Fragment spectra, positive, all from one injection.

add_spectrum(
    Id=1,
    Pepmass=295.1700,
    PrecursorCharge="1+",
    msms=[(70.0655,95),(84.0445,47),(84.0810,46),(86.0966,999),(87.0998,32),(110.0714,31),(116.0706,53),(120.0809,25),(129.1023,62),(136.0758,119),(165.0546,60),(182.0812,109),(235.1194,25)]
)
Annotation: Low-mass fragments fit 129.1023 C6H13N2O+, 116.0706 C5H10NO2+, 86.0966 C5H12N+, 70.0655 C4H8N+. Often a marker: 86.0966 (leucine or isoleucine immonium); isomers are possible. RT = 2.1 min

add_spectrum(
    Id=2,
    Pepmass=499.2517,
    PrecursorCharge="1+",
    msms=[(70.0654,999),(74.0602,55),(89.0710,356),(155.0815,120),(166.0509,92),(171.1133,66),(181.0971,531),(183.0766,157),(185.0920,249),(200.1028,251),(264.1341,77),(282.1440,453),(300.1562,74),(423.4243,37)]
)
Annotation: Low-mass fragments fit 171.1133 C8H15N2O2+, 155.0815 C7H11N2O2+, 89.0710 C3H9N2O+, 74.0602 C3H8NO+, 70.0654 C4H8N+. Often a marker: 70.0654 (proline immonium); isomers are possible. Tentative formulas, best first: C21H35N6O8+ (88% of fragment height). RT = 2.7 min

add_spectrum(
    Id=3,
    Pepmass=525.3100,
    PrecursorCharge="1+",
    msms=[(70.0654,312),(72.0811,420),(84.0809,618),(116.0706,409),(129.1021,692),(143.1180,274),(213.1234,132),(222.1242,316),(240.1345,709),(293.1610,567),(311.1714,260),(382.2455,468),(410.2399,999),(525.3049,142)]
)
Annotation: Low-mass fragments fit 143.1180 C7H15N2O+, 129.1021 C6H13N2O+, 116.0706 C5H10NO2+, 84.0809 C5H10N+, 72.0811 C4H10N+, 70.0654 C4H8N+. Often a marker: 84.0809 (lysine or pipecolate immonium), 70.0654 (proline immonium); isomers are possible. Tentative formulas, best first: C26H45N4O5S+ (100% of fragment height). RT = 2.9 min

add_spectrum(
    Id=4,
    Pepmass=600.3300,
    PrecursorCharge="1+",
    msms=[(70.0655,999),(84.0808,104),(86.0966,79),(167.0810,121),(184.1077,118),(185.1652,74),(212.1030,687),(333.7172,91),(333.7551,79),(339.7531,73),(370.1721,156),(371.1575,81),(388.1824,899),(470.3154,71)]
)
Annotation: Low-mass fragments fit 86.0966 C5H12N+, 84.0808 C5H10N+, 70.0655 C4H8N+. Often a marker: 70.0655 (proline immonium); isomers are possible. RT = 2.5 min

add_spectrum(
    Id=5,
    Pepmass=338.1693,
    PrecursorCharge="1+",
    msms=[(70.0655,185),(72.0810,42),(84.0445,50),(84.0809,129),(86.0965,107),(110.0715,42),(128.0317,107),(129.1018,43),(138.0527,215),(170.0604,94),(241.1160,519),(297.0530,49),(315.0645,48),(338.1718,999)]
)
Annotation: Low-mass fragments fit 110.0715 C5H8N3+, 86.0965 C5H12N+, 84.0809 C5H10N+, 84.0445 C4H6NO+, 72.0810 C4H10N+, 70.0655 C4H8N+. Often a marker: 86.0965 (leucine or isoleucine immonium), 84.0809 (lysine or pipecolate immonium), 70.0655 (proline immonium); isomers are possible. RT = 2.7 min

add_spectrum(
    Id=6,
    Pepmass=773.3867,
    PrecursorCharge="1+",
    msms=[(70.0654,84,"C4H8N+"),(86.0965,134,"C5H12N+"),(116.0706,150,"C5H10NO2+"),(120.0808,236,"C8H10N+"),(136.0757,999,"C8H10NO+"),(157.1336,78,"C8H17N2O+"),(185.1285,130,"C9H17N2O2+"),(207.1128,51,"C11H15N2O2+"),(235.1075,49,"C12H15N2O3+"),(279.1336,84,"C14H19N2O4+"),(283.1439,197,"C17H19N2O2+"),(303.1698,85,"C17H23N2O3+"),(311.1385,118,"C18H19N2O3+"),(348.1920,120,"C18H26N3O4+")]
)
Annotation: Ion formula probably C41H53N6O9+. RT = 4.6 min

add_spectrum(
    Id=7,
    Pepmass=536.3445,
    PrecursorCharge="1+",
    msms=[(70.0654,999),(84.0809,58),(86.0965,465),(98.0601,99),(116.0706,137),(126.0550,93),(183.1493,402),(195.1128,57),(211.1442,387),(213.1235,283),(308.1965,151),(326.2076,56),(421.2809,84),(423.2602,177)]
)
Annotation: Low-mass fragments fit 126.0550 C6H8NO2+, 116.0706 C5H10NO2+, 98.0601 C5H8NO+, 86.0965 C5H12N+, 84.0809 C5H10N+, 70.0654 C4H8N+. Often a marker: 86.0965 (leucine or isoleucine immonium), 70.0654 (proline immonium); isomers are possible. RT = 4.3 min

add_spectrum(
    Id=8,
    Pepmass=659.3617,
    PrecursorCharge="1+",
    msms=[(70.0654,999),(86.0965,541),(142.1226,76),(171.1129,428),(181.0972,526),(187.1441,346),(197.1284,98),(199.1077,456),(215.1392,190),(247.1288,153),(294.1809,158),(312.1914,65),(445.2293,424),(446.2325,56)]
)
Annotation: Low-mass fragments fit 171.1129 C8H15N2O2+, 142.1226 C8H16NO+, 86.0965 C5H12N+, 70.0654 C4H8N+. Often a marker: 86.0965 (leucine or isoleucine immonium), 70.0654 (proline immonium); isomers are possible. Tentative formulas, best first: C29H51N6O11+ (100% of fragment height). RT = 3.7 min

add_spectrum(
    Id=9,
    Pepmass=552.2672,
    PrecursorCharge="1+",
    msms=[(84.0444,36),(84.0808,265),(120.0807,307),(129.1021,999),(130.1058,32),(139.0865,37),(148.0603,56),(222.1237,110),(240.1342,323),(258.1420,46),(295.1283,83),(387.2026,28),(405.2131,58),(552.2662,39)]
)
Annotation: Low-mass fragments fit 129.1021 C6H13N2O+, 120.0807 C8H10N+, 84.0808 C5H10N+. Often a marker: 120.0807 (phenylalanine immonium), 84.0808 (lysine or pipecolate immonium); isomers are possible. Tentative formulas, best first: C25H38N5O9+ (90% of fragment height); C28H39N3NaO7+ (94% of fragment height). RT = 3.2 min

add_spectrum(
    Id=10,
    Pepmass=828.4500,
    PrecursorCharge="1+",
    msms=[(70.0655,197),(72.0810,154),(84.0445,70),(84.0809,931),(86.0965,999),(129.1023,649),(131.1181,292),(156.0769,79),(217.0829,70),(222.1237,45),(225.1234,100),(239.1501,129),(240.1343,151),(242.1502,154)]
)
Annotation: Low-mass fragments fit 156.0769 C6H10N3O2+, 131.1181 C6H15N2O+, 129.1023 C6H13N2O+, 86.0965 C5H12N+, 84.0809 C5H10N+, 84.0445 C4H6NO+, 72.0810 C4H10N+, 70.0655 C4H8N+. Often a marker: 86.0965 (leucine or isoleucine immonium), 84.0809 (lysine or pipecolate immonium), 70.0655 (proline immonium); isomers are possible. RT = 3.2 min

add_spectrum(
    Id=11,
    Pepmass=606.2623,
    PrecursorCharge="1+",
    msms=[(72.0810,902,"C4H10N+"),(73.0844,169),(84.0445,269,"C4H6NO+"),(86.0965,999,"C5H12N+"),(87.0997,272),(101.0710,160,"C4H9N2O+"),(212.1030,192,"C9H14N3O3+"),(230.1134,135,"C9H16N3O4+"),(240.0984,198,"C10H14N3O4+"),(241.1014,157,"C19H13+"),(258.1082,251,"C10H16N3O5+"),(259.1112,177,"C19H15O+"),(260.1136,135),(358.1808,130,"C12H28N3O9+")]
)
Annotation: Likely formula C24H39N5O13 ([M+H]+, ion C24H40N5O13+). A better scan would help confirm this. RT = 3.1 min

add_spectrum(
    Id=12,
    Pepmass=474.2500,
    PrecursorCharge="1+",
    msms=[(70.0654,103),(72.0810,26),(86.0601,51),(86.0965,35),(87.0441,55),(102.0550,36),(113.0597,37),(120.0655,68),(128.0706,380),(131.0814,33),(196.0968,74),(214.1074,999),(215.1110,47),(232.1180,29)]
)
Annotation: Low-mass fragments fit 128.0706 C6H10NO2+, 120.0655 C4H10NO3+, 87.0441 C4H7O2+, 86.0601 C4H8NO+, 70.0654 C4H8N+. Tentative formulas, best first: C26H36NO7+ (89% of fragment height). RT = 3.8 min

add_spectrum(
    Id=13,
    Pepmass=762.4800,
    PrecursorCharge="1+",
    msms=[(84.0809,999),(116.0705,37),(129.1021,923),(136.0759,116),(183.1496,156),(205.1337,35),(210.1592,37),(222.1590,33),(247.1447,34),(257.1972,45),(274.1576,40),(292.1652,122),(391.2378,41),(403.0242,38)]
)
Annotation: Low-mass fragments fit 136.0759 C8H10NO+, 129.1021 C6H13N2O+, 84.0809 C5H10N+. Often a marker: 84.0809 (lysine or pipecolate immonium); isomers are possible. RT = 3.0 min

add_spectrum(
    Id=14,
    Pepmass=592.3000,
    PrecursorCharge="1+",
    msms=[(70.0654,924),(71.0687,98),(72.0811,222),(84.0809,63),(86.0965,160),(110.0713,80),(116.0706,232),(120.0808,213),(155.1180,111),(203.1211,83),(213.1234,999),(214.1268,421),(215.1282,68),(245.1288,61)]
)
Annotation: Low-mass fragments fit 155.1180 C8H15N2O+, 120.0808 C8H10N+, 116.0706 C5H10NO2+, 110.0713 C5H8N3+, 86.0965 C5H12N+, 84.0809 C5H10N+, 72.0811 C4H10N+, 70.0654 C4H8N+. Often a marker: 120.0808 (phenylalanine immonium), 86.0965 (leucine or isoleucine immonium), 70.0654 (proline immonium); isomers are possible. RT = 4.5 min

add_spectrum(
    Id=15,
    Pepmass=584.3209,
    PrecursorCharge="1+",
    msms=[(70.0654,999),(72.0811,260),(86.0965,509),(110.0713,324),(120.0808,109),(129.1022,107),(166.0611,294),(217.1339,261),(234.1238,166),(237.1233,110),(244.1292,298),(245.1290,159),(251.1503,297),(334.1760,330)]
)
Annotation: Low-mass fragments fit 129.1022 C6H13N2O+, 120.0808 C8H10N+, 110.0713 C5H8N3+, 86.0965 C5H12N+, 72.0811 C4H10N+, 70.0654 C4H8N+. Often a marker: 110.0713 (histidine immonium), 86.0965 (leucine or isoleucine immonium), 70.0654 (proline immonium); isomers are possible. RT = 3.6 min

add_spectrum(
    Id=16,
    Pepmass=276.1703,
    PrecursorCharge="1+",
    msms=[(70.0654,115,"C4H8N+"),(84.0445,21),(84.0808,225,"C5H10N+"),(86.0965,77,"C5H12N+"),(110.0713,61,"C5H8N3+"),(116.0707,22),(120.0809,179,"C8H10N+"),(129.1022,999,"C6H13N2O+"),(130.1056,35),(146.0599,32),(188.0704,190,"C11H10NO2+ (C4H12N2 lost)"),(205.0971,104,"C11H13N2O2+ (C4H9N lost)"),(276.1704,124,"C15H22N3O2+ (precursor)")]
)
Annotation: Ion formula probably C15H22N3O2+. Class: Carboxylic acids and derivatives. RT = 2.9 min.
Ranked candidates for C15H23N3O3 [M+H-H2O]+: 7% phenylalanyllysine, NCCCCC(NC(=O)C(N)Cc1ccccc1)C(=O)O; 5% Lysylphenylalanine, NCCCCC(N)C(=O)NC(Cc1ccccc1)C(=O)O; 88% none of these

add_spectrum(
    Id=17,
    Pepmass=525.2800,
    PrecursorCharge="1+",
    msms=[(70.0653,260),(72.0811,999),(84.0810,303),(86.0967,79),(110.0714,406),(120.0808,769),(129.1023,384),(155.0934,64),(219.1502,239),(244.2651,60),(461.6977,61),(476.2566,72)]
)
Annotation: Low-mass fragments fit 129.1023 C6H13N2O+, 120.0808 C8H10N+, 110.0714 C5H8N3+, 86.0967 C5H12N+, 84.0810 C5H10N+, 72.0811 C4H10N+, 70.0653 C4H8N+. Often a marker: 120.0808 (phenylalanine immonium), 110.0714 (histidine immonium), 84.0810 (lysine or pipecolate immonium); isomers are possible. RT = 2.0 min

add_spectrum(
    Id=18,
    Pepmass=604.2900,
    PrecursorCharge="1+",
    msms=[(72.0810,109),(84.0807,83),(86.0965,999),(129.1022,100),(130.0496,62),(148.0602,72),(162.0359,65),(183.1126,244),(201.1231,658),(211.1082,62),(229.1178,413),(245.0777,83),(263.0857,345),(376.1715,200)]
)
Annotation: Low-mass fragments fit 130.0496 C5H8NO3+, 129.1022 C6H13N2O+, 86.0965 C5H12N+, 84.0807 C5H10N+, 72.0810 C4H10N+. Often a marker: 86.0965 (leucine or isoleucine immonium); isomers are possible. RT = 2.6 min

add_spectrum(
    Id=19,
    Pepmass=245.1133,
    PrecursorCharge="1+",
    msms=[(69.0702,24),(70.0654,999,"C4H8N+"),(72.0810,50,"C4H10N+"),(86.0965,456,"C5H12N+"),(120.0808,73,"C8H10N+"),(132.1019,116,"C6H14NO2+"),(148.0604,24),(245.1124,204,"C10H17N2O5+ (precursor)")]
)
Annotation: [M+H]+ of C10H16N2O5; a weak lead is Prolylglutamic acid, O=C(O)CCC(NC(=O)C1CCCN1)C(=O)O or something close to it. Class: Carboxylic acids and derivatives. RT = 3.8 min.
Ranked candidates for C10H16N2O5 [M+H]+: 51% Prolylglutamic acid, O=C(O)CCC(NC(=O)C1CCCN1)C(=O)O; 49% none of these

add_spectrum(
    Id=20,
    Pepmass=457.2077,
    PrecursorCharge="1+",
    msms=[(70.0654,287,"C4H8N+"),(83.0605,357,"C4H7N2+"),(84.0445,200,"C4H6NO+"),(86.0965,165,"C5H12N+"),(120.0808,863,"C8H10N+"),(136.0757,764,"C8H10NO+"),(165.0546,529,"C9H9O3+"),(182.0812,999,"C9H12NO3+"),(186.0913,235,"C12H12NO+"),(230.1288,763,"C13H16N3O+"),(231.1127,653,"C13H15N2O2+"),(248.1393,271,"C13H18N3O2+"),(258.1234,247,"C14H16N3O2+"),(439.1974,202,"C23H27N4O5+ (H2O lost)")]
)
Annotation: Likely Gln-Phe-Tyr, NC(=O)CCC(N)C(=O)NC(Cc1ccccc1)C(=O)NC(Cc1ccc(O)cc1)C(=O)O or a close isomer (C23H28N4O6, [M+H]+). RT = 3.7 min.
Ranked candidates for C23H28N4O6 [M+H]+: 74% Gln-Phe-Tyr, NC(=O)CCC(N)C(=O)NC(Cc1ccccc1)C(=O)NC(Cc1ccc(O)cc1)C(=O)O; 26% none of these

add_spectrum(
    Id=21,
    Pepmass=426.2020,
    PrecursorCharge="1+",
    msms=[(70.0655,577,"C4H8N+"),(72.0811,82,"C4H10N+"),(84.0809,56,"C5H10N+"),(86.0966,116,"C5H12N+"),(110.0714,90,"C5H8N3+"),(116.0706,999,"C5H10NO2+"),(120.0808,828,"C8H10N+"),(129.1023,83,"C6H13N2O+"),(136.0757,936,"C8H10NO+"),(137.0793,37),(279.1340,35),(283.1439,470,"C17H19N2O2+"),(284.1471,38),(311.1384,72,"C18H19N2O3+")]
)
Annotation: Likely Phe-Tyr-Pro, NC(Cc1ccccc1)C(=O)NC(Cc1ccc(O)cc1)C(=O)N1CCCC1C(=O)O or a close isomer (C23H27N3O5, [M+H]+). Class: Carboxylic acids and derivatives. RT = 3.8 min.
Ranked candidates for C23H27N3O5 [M+H]+: 75% Phe-Tyr-Pro, NC(Cc1ccccc1)C(=O)NC(Cc1ccc(O)cc1)C(=O)N1CCCC1C(=O)O; 25% none of these

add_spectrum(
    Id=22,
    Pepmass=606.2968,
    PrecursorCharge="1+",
    msms=[(70.0654,999,"C4H8N+"),(72.0810,271,"C4H10N+"),(86.0965,777,"C5H12N+"),(116.0706,239,"C5H10NO2+"),(136.0757,255,"C8H10NO+"),(153.1022,414,"C8H13N2O+"),(159.1128,470,"C7H15N2O2+"),(173.1285,191,"C8H17N2O2+"),(187.1077,369,"C8H15N2O3+"),(201.1058,470,"C9H17N2OS+"),(201.1236,175,"C9H17N2O3+"),(213.1233,154,"C10H17N2O3+"),(229.1005,505),(344.1642,168,"C15H26N3O4S+")]
)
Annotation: Ion formula probably C29H44N5O7S+. The call may need more than this one scan. RT = 4.0 min

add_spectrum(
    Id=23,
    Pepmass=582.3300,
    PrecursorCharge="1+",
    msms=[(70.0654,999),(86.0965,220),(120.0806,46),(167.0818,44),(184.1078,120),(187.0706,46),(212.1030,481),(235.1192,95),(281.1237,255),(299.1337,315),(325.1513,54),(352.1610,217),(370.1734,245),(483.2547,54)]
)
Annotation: Low-mass fragments fit 86.0965 C5H12N+, 70.0654 C4H8N+. Often a marker: 86.0965 (leucine or isoleucine immonium), 70.0654 (proline immonium); isomers are possible. RT = 3.0 min

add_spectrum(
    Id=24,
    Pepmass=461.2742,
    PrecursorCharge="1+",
    msms=[(70.0655,238,"C4H8N+"),(72.0811,105,"C4H10N+"),(84.0445,47,"C4H6NO+"),(86.0966,107,"C5H12N+"),(110.0714,88,"C5H8N3+"),(116.0708,60,"C5H10NO2+"),(120.0808,227,"C8H10N+"),(138.0526,56,"C5H9NNaO2+"),(154.0839,62,"C6H13NNaO2+"),(233.1251,41,"C8H17N4O4+"),(251.1359,190),(318.2154,91,"C16H29N3NaO2+"),(364.2209,361,"C17H31N3NaO4+ (C5H7NO lost)"),(461.2735,999,"C22H38N4NaO5+ (precursor)")]
)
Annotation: Likely formula C22H38N4O5 ([M+Na]+, ion C22H38N4NaO5+). RT = 4.2 min

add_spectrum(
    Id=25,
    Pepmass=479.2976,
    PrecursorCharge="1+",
    msms=[(70.0654,86,"C4H8N+"),(86.0965,103,"C5H12N+"),(110.0713,292,"C5H8N3+"),(116.0706,105,"C5H10NO2+"),(155.0815,53,"C7H11N2O2+"),(166.0611,286,"C7H8N3O2+"),(178.1338,127,"C10H16N3+"),(183.1492,49,"C10H19N2O+"),(223.1554,214,"C11H19N4O+"),(229.1546,80,"C11H21N2O3+"),(234.1237,267,"C12H16N3O2+"),(251.1502,999,"C12H19N4O2+"),(252.1544,59),(364.2344,439,"C18H30N5O3+")]
)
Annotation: Likely formula C23H38N6O5 ([M+H]+, ion C23H39N6O5+). Class: Polypeptides. RT = 3.8 min.
Ranked candidates for C23H38N6O5 [M+H]+: 11% CC(C)CC(NC(=O)C1CCCN1C(=O)C(CC(C)C)NC(=O)C(N)Cc1cnc[nH]1)C(=O)O (in silico); 89% none of these

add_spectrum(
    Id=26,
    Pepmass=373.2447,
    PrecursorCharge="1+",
    msms=[(70.0654,259,"C4H8N+"),(72.0810,110,"C4H10N+"),(83.0605,162,"C4H7N2+"),(84.0445,195,"C4H6NO+"),(84.0809,152,"C5H10N+"),(86.0965,999,"C5H12N+"),(129.0659,312,"C5H9N2O2+"),(129.1022,301,"C6H13N2O+"),(132.1019,742,"C6H14NO2+"),(196.1445,746,"C10H18N3O+"),(197.1285,589,"C10H17N2O2+"),(214.1550,330,"C10H20N3O2+"),(224.1395,213,"C11H18N3O2+"),(355.2343,258,"C17H31N4O4+ (H2O lost)")]
)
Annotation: [M+H]+ of C17H32N4O5; a weak lead is Gln-Leu-Ile, CCC(C)C(NC(=O)C(CC(C)C)NC(=O)C(N)CCC(N)=O)C(=O)O or something close to it. RT = 3.7 min.
Ranked candidates for C17H32N4O5 [M+H]+: 8% Gln-Ile-Leu, CCC(C)C(NC(=O)C(N)CCC(N)=O)C(=O)NC(CC(C)C)C(=O)O; 5% Gln-Leu-Ile, CCC(C)C(NC(=O)C(CC(C)C)NC(=O)C(N)CCC(N)=O)C(=O)O; 5% Gln-Leu-Leu, CC(C)CC(NC(=O)C(CC(C)C)NC(=O)C(N)CCC(N)=O)C(=O)O; 82% none of these

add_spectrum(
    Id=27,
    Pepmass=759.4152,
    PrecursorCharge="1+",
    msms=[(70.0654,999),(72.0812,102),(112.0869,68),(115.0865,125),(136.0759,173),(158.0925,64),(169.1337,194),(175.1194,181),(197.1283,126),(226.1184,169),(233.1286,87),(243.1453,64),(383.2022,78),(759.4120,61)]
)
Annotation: Low-mass fragments fit 169.1337 C9H17N2O+, 158.0925 C6H12N3O2+, 136.0759 C8H10NO+, 115.0865 C5H11N2O+, 112.0869 C5H10N3+, 72.0812 C4H10N+, 70.0654 C4H8N+. Often a marker: 136.0759 (tyrosine immonium), 70.0654 (proline immonium); isomers are possible. RT = 3.1 min

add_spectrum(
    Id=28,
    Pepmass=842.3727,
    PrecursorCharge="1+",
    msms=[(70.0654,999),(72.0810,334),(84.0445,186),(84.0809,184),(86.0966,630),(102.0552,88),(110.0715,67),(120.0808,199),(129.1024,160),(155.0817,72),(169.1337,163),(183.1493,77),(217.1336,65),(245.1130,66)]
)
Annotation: Low-mass fragments fit 169.1337 C9H17N2O+, 155.0817 C7H11N2O2+, 129.1024 C6H13N2O+, 120.0808 C8H10N+, 110.0715 C5H8N3+, 102.0552 C4H8NO2+, 86.0966 C5H12N+, 84.0809 C5H10N+, 84.0445 C4H6NO+, 72.0810 C4H10N+, 70.0654 C4H8N+. Often a marker: 120.0808 (phenylalanine immonium), 86.0966 (leucine or isoleucine immonium), 84.0809 (lysine or pipecolate immonium); isomers are possible. RT = 4.4 min

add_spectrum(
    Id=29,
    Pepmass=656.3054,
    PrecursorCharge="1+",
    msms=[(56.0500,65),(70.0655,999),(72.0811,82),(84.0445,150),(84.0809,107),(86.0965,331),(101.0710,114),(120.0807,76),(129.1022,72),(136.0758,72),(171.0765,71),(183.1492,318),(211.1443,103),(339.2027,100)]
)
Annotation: Low-mass fragments fit 171.0765 C7H11N2O3+, 136.0758 C8H10NO+, 129.1022 C6H13N2O+, 120.0807 C8H10N+, 101.0710 C4H9N2O+, 86.0965 C5H12N+, 84.0809 C5H10N+, 84.0445 C4H6NO+, 72.0811 C4H10N+, 70.0655 C4H8N+, 56.0500 C3H6N+. Often a marker: 86.0965 (leucine or isoleucine immonium), 84.0445 (glutamate or glutamine fragment), 70.0655 (proline immonium); isomers are possible. RT = 4.5 min

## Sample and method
Source given for the study: food fermentation metagenome
Instrument: Q Exactive
Preparation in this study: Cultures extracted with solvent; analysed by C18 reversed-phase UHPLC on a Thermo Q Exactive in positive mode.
Method: C18 RP-UHPLC positive, Q Exactive
Data set: cheese cultures - Jan 2018
MassIVE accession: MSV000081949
